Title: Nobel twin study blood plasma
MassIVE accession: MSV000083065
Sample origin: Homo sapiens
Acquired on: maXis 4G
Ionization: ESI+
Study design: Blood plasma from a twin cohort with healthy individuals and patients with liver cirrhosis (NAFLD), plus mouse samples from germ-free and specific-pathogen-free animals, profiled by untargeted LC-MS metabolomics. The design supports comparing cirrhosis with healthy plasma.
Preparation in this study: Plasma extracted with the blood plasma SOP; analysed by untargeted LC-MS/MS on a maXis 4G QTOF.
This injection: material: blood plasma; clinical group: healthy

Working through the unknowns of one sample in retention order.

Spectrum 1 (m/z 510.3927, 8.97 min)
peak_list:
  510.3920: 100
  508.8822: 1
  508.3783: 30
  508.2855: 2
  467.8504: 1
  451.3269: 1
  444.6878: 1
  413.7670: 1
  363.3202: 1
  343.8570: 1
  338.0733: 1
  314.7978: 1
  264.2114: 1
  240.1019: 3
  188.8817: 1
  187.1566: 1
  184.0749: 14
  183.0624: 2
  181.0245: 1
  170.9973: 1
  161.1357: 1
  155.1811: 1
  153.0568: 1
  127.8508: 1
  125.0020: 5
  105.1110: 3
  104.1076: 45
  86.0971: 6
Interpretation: Likely formula C26H56NO6P ([M+H]+, ion C26H57NO6P+). Class: Glycerophospholipids.
Peak formulas, by exact mass: 510.3920 precursor; 184.0749 C5H15NO4P+; 104.1076 C5H14NO+; 86.0971 C5H12N+

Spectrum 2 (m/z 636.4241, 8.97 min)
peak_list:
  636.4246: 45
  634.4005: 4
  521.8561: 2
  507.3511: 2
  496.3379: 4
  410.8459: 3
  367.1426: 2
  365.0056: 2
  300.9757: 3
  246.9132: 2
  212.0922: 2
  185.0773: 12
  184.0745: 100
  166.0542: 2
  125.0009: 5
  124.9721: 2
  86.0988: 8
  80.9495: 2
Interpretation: Likely formula C32H62NO9P ([M+H]+, ion C32H63NO9P+). Class: Glycerophospholipids.
Peak formulas, by exact mass: 636.4246 precursor; 184.0745 C5H15NO4P+; 125.0009 C2H6O4P+

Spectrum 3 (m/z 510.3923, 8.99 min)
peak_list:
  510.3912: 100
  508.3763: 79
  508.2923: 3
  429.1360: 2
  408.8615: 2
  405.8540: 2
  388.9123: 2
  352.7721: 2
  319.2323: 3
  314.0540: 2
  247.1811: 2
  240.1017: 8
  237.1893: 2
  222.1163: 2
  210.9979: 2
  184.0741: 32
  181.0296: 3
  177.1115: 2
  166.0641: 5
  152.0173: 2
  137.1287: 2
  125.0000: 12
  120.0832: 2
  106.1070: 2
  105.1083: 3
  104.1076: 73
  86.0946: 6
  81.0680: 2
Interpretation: The ion is C26H57NO6P+. Class: Glycerophospholipids.
Peak formulas, by exact mass: 510.3912 precursor; 184.0741 C5H15NO4P+; 166.0641 C5H13NO3P+; 125.0000 C2H6O4P+; 104.1076 C5H14NO+

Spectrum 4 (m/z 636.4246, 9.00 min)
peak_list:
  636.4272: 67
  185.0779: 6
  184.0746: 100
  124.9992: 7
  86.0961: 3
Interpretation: A weak lead: PC 24:1;O, C32H62NO9P, [M+H]+. A better scan would help confirm this.
Peak formulas, by exact mass: 636.4272 precursor; 184.0746 C5H15NO4P+

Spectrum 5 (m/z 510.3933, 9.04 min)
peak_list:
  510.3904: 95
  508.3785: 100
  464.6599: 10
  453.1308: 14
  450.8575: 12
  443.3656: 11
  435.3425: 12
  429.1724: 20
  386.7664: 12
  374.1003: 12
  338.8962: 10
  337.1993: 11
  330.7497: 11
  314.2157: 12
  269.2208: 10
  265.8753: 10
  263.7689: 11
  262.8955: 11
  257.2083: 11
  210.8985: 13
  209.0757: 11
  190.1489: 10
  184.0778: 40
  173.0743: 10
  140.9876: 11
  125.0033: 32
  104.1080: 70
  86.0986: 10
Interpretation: Low-mass fragments fit 104.1080 C5H14NO+.

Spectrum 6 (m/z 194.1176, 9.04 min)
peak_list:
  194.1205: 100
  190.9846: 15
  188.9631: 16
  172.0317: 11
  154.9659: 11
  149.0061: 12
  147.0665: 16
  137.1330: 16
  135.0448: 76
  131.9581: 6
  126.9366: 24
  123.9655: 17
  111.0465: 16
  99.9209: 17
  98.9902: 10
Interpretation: Mass differences fit C3H9N to 135.0448.

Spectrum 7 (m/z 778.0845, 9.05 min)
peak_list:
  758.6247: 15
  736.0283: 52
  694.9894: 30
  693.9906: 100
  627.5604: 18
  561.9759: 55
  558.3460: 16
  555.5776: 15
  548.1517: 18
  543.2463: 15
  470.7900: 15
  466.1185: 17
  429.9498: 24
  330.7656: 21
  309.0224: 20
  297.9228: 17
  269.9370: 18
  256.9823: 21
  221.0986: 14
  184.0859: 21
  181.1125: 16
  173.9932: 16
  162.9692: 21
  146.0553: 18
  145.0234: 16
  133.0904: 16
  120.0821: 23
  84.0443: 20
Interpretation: Low-mass fragments fit 120.0821 C8H10N+, 84.0443 C4H6NO+.

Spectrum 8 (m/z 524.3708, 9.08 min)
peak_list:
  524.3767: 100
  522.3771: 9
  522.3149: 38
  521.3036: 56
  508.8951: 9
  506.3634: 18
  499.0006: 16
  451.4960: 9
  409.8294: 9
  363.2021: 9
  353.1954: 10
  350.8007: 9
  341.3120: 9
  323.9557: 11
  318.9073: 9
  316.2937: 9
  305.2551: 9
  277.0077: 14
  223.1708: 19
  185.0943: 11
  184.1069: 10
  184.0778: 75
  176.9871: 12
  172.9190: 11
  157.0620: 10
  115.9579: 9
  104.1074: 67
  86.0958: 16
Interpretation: The ion is C26H55NO7P+.
